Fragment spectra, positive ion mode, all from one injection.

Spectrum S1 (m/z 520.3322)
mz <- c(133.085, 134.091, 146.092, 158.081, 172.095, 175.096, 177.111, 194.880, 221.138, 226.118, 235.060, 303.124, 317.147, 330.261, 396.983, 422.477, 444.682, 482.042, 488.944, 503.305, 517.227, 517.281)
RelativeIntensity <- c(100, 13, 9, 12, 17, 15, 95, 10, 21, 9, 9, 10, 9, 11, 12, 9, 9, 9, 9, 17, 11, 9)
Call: Likely undecaethylene glycol, OCCOCCOCCOCCOCCOCCOCCOCCOCCOCCOCCO (C22H46O12, [M+NH4]+). Likely class: Organooxygen compounds. (p = 0.83). Retention 86 s.
Fragment ions: 503.305 C22H47O12+ loss of NH3; 317.147 C11H25O10+; 235.060 C12H11O5+; 221.138 C10H21O5+ (piece *CCOCCOCCOCCOCCO); 177.111 C8H17O4+ (piece *CCOCCOCCOCCO); 175.096 C8H15O4+; 172.095 C8H14NO3+; 158.081 C7H12NO3+; 133.085 C6H13O3+ (piece *CCOCCOCCO)
Chance of each structure for C22H46O12 [M+NH4]+: undecaethylene glycol, OCCOCCOCCOCCOCCOCCOCCOCCOCCOCCOCCO (83%); not listed (17%)

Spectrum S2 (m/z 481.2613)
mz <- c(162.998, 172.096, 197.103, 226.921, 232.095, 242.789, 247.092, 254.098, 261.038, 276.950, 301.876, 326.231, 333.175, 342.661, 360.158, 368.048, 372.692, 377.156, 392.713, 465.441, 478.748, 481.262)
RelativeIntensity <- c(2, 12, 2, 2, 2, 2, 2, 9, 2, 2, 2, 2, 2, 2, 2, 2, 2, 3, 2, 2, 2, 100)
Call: Best ion formula, uncertain: C20H42NaO11+. This ion alone may not settle the call. Retention 86 s.

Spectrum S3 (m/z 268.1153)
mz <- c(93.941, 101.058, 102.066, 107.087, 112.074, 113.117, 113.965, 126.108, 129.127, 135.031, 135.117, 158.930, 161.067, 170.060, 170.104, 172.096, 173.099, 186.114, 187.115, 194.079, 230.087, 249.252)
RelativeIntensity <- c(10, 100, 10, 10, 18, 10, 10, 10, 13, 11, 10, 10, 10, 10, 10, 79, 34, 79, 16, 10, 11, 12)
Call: Ranked ion formulas (unconfirmed): C13H18NO5+ 0.14. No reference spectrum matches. Retention 93 s.

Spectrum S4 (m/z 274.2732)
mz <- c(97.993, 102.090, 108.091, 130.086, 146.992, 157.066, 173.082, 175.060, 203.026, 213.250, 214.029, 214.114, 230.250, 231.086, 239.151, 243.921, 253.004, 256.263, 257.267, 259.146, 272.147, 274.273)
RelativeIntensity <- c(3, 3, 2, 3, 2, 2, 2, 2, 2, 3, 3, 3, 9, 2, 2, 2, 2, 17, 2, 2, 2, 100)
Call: Best ion formula, uncertain: C16H36NO2+. Retention 119 s.

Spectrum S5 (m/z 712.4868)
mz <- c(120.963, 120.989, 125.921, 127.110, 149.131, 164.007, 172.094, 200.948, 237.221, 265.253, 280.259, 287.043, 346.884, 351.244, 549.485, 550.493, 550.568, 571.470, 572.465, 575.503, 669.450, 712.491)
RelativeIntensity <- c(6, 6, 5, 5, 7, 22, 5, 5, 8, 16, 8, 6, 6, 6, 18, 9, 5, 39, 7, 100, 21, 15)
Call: C37H72NNaO8P+; most likely C37H72NO8P as [M+Na]+. No structure assigned. Likely class: Glycerophospholipids. (p = 0.86). Retention 175 s.
Fragment ions: 712.491 C37H72NNaO8P+ precursor; 669.450 C35H67NaO8P+ loss of C2H5N; 575.503 C35H68NaO4+; 571.470 C35H64NaO4+; 280.259 C16H35NNaO+; 172.094 C6H15NNaO3+; 164.007 C2H8NNaO4P+; 127.110 C8H15O+; 120.989 C4H2NaO3+

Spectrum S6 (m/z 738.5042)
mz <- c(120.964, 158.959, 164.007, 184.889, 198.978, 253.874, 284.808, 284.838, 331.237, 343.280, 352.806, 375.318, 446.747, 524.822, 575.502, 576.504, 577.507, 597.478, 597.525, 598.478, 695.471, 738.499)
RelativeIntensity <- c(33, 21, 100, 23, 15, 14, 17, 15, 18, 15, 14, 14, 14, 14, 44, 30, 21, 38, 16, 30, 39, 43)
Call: Likely the lipid PE 34:2 (C39H74NO8P, [M+Na]+). (p = 0.75). Retention 187 s.
Fragment ions: 738.499 C39H74NNaO8P+ precursor; 695.471 C37H69NaO8P+ loss of C2H5N; 597.525 C38H70NaO3+; 164.007 C2H8NNaO4P+

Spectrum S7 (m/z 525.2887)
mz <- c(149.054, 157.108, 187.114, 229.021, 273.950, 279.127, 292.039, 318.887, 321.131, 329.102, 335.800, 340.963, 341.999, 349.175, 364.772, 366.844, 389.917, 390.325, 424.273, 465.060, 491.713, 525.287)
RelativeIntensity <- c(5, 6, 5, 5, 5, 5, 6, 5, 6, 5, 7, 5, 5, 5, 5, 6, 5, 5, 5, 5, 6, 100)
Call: Best ion formula, uncertain: C22H46NaO12+. This ion alone may not settle the call. Retention 328 s.

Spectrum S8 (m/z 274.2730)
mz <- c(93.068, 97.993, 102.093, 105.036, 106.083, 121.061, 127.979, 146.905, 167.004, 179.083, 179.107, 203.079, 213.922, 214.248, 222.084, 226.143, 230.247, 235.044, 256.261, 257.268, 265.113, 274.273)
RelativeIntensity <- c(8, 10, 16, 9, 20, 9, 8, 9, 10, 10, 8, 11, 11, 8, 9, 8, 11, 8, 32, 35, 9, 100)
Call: Best ion formula, uncertain: C16H36NO2+. Retention 359 s.

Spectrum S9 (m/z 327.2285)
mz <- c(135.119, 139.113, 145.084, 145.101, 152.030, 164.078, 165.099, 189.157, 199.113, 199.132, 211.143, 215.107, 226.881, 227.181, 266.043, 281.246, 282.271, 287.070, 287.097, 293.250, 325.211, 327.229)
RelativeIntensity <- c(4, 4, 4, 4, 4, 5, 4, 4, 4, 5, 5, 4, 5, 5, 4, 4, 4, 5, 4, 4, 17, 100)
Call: The ion is C20H32NaO2+. This ion alone may not settle the call. Retention 400 s.

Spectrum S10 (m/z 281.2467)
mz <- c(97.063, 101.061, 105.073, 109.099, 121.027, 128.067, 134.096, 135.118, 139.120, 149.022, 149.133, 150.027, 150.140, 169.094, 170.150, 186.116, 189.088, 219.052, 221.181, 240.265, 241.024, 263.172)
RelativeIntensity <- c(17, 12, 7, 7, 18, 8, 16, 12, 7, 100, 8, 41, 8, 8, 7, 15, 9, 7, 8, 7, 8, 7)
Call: No confident formula. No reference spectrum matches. Retention 400 s.

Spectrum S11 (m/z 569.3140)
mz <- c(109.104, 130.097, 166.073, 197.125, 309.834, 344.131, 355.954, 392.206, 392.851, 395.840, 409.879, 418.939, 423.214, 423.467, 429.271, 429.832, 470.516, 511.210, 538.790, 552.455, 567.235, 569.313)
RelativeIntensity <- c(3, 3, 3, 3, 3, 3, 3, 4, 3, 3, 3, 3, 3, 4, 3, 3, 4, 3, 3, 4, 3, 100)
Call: Best ion formula, uncertain: C24H50NaO13+. This ion alone may not settle the call. Retention 567 s.

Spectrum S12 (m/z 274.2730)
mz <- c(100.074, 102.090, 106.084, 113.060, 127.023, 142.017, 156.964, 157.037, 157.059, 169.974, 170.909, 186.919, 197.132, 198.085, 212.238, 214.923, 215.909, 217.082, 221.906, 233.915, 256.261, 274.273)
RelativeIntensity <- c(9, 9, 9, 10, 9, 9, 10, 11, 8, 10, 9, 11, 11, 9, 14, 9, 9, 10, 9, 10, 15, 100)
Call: Best ion formula, uncertain: C16H36NO2+. Retention 599 s.

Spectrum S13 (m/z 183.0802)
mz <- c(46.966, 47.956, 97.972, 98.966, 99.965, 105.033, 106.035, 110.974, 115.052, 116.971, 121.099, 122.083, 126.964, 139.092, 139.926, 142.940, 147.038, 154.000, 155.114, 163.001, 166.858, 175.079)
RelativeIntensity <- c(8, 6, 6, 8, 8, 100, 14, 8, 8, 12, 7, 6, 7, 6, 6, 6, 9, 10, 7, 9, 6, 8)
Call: C13H11O+; most likely C13H10O as [M+H]+. No structure assigned. (p = 0.79). Retention 616 s.
Fragment ions: 105.033 C7H5O+ loss of C6H6
Chance of each structure for C13H10O [M+H]+: Benzophenone, O=C(c1ccccc1)c1ccccc1 (43%); Atractylodin, CC=CC#CC#CC=Cc1ccco1 (9%); not listed (48%)

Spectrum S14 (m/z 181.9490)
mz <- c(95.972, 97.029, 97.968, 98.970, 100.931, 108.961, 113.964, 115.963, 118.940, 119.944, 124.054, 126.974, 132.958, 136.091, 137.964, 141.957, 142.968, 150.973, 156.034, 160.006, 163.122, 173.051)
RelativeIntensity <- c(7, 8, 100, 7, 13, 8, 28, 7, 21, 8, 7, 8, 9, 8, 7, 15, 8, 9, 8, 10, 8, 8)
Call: No confident formula. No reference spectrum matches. Retention 754 s.

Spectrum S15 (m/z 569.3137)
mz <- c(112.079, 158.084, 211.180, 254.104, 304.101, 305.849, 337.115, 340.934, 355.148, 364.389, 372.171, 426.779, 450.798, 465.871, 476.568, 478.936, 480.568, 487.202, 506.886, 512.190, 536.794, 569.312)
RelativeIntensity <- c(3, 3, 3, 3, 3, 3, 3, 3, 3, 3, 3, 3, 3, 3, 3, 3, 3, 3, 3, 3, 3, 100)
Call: Best ion formula, uncertain: C24H50NaO13+. This ion alone may not settle the call. Retention 808 s.

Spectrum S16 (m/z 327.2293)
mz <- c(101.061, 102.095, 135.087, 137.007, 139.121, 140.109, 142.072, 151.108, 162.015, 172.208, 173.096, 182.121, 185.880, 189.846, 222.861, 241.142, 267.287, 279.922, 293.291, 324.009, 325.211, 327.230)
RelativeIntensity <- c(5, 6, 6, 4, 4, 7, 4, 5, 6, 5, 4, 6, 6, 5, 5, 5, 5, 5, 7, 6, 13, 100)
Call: The ion is C20H32NaO2+. This ion alone may not settle the call. Retention 880 s.

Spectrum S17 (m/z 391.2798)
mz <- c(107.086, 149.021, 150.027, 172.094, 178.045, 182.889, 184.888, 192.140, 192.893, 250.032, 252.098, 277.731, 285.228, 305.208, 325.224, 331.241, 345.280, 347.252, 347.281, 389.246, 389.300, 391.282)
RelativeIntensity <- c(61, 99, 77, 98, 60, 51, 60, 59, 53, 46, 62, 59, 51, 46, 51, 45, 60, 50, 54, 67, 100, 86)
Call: Best ion formula, uncertain: C24H39O4+. A better scan would help confirm this. Some main peaks are unassigned, so the spectrum may be mixed. Retention 897 s.

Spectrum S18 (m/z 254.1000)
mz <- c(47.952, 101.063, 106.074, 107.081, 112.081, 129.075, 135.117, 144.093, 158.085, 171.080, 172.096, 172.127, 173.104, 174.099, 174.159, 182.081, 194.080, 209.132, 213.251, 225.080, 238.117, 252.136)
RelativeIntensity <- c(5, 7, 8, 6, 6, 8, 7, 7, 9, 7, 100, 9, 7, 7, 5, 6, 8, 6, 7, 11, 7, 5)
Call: Ranked ion formulas (unconfirmed): C12H16NO5+ 0.12. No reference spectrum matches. Retention 902 s.

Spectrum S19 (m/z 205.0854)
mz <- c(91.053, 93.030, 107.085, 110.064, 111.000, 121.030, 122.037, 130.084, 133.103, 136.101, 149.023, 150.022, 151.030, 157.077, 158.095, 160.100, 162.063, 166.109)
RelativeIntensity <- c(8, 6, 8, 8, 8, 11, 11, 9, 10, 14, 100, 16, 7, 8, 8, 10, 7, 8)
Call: C12H13O3+; most likely C12H12O3 as [M+H]+. No structure assigned. (p = 0.80). Retention 1116 s.
Fragment ions: 149.023 C8H5O3+ loss of C4H8; 133.103 C10H13+ loss of C2O3; 121.030 C7H5O2+ loss of C5H8O; 107.085 C8H11+ loss of C4H2O3; 91.053 C7H7+

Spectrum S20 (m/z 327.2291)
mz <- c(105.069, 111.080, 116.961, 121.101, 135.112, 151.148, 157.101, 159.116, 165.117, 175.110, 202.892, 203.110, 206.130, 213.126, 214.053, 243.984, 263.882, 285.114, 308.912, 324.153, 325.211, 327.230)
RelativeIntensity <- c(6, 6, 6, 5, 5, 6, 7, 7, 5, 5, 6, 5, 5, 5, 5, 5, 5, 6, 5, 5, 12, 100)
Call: The ion is C20H32NaO2+. This ion alone may not settle the call. Retention 1120 s.

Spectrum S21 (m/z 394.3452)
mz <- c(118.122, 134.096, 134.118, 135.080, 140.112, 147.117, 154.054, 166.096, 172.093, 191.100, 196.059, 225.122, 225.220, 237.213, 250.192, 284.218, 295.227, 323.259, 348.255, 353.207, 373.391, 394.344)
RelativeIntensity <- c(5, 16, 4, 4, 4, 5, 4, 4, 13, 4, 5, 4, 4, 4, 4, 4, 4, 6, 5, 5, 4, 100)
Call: Best ion formula, uncertain: C28H44N+. A better scan would help confirm this. Retention 1133 s.

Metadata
Acquired on: maXis
Sample metadata: run type: blank
Title: Cave Bacteria Metabolic Profiling
MassIVE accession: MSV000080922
